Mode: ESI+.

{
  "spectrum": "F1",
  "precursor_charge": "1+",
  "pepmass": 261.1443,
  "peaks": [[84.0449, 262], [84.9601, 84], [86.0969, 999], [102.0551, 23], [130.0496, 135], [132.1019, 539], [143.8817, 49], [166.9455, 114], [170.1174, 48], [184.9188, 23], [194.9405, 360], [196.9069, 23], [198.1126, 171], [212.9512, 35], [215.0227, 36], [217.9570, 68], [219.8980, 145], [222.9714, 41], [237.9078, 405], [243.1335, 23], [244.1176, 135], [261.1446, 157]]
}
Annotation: Neutral losses: NH3 to 244.1176, C5H7NO3 to 132.1019. [M+H]+ of C11H20N2O5; a weak lead is gamma-Glutamylleucine, CC(C)CC(NC(=O)CCC(N)C(=O)O)C(=O)O or something close to it. Likely class: Carboxylic acids and derivatives. Retention time: 2.2 min.
Candidates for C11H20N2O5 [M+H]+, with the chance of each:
gamma-Glutamylleucine, CC(C)CC(NC(=O)CCC(N)C(=O)O)C(=O)O (0.54)
gamma-Glu-Ile, CCC(C)C(NC(=O)CCC(N)C(=O)O)C(=O)O (0.15)
2-[[(4S)-4-amino-4-carboxybutanoyl]amino]hexanoic acid, CCCCC(NC(=O)CCC(N)C(=O)O)C(=O)O (0.08)
something else (0.23)

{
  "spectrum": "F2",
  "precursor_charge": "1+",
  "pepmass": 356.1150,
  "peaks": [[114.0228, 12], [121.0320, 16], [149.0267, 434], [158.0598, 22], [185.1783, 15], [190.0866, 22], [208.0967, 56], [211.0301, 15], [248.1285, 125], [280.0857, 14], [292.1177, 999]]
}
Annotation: Ranked ion formulas (unconfirmed): C16H22NO6S+ 0.30. Retention time: 1.5 min.

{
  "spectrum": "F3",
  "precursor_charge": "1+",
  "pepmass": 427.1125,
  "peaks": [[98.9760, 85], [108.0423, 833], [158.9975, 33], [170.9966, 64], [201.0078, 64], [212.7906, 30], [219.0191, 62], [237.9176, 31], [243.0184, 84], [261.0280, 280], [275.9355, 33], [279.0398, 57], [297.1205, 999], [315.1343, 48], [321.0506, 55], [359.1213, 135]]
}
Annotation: Ranked ion formulas (unconfirmed): C13H23N4O10S+ 0.11. Retention time: 1.3 min.

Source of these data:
Species: Stachytarpheta cayennensis
Mass spectrometer: Q Exactive
Sample: extract: methanol-water (4:1); latitude and longitude as deposited: 21.63 N, 158.04 W; method: C18 reverse phase, positive mode, Q Exactive; material: plant
Project: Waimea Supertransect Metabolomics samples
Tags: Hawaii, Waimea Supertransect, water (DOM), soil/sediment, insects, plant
